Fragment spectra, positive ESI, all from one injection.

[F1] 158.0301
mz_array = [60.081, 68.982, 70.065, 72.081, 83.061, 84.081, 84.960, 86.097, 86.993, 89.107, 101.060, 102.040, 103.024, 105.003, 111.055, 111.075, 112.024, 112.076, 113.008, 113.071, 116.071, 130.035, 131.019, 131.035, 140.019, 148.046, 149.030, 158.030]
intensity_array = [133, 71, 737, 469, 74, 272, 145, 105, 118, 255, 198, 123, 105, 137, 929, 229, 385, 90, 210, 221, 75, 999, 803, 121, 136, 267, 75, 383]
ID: Mass differences fit HCN to 131.019, CO to 130.035, CH3NO to 113.008, CH2O2 to 112.024. Retention 0.2 min.

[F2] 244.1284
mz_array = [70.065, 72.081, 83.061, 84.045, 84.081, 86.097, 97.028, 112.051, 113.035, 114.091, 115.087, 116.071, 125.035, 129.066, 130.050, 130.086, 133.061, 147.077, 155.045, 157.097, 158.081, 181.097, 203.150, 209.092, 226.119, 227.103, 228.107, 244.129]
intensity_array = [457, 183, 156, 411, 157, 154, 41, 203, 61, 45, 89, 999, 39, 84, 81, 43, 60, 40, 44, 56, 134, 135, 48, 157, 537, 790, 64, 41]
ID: Tentatively glutaminylproline, NC(=O)CCC(N)C(=O)N1CCCC1C(=O)O or a related isomer (C10H17N3O4, [M+H]+). Class: Carboxylic acids and derivatives. Retention 0.3 min.
Candidates for C10H17N3O4 [M+H]+, with the chance of each: glutaminylproline, NC(=O)CCC(N)C(=O)N1CCCC1C(=O)O: 0.58; none of these: 0.42

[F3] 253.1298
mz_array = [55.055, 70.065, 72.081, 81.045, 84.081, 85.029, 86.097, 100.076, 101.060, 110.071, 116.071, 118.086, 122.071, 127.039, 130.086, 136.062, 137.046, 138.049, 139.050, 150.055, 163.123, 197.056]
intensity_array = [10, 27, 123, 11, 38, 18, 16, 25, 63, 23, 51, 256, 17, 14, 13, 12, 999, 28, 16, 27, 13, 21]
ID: Tentatively Histidylproline, NC(Cc1c[nH]cn1)C(=O)N1CCCC1C(=O)O or a related isomer (C11H16N4O3, [M+H]+). Class: Carboxylic acids and derivatives. Retention 0.3 min.
Candidates for C11H16N4O3 [M+H]+, with the chance of each: Histidylproline, NC(Cc1c[nH]cn1)C(=O)N1CCCC1C(=O)O: 0.32; Pro-His, O=C(O)C(Cc1cnc[nH]1)NC(=O)C1CCCN1: 0.09; none of these: 0.59

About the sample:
Source: Mus musculus
Acquired on: Q Exactive
Preparation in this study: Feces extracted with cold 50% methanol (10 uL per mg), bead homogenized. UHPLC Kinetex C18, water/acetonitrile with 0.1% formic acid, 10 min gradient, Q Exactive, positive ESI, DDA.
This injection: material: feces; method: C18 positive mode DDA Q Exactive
Title: Maternal Infant Mouse Antibiotics
Tags: antibiotics, milk
MassIVE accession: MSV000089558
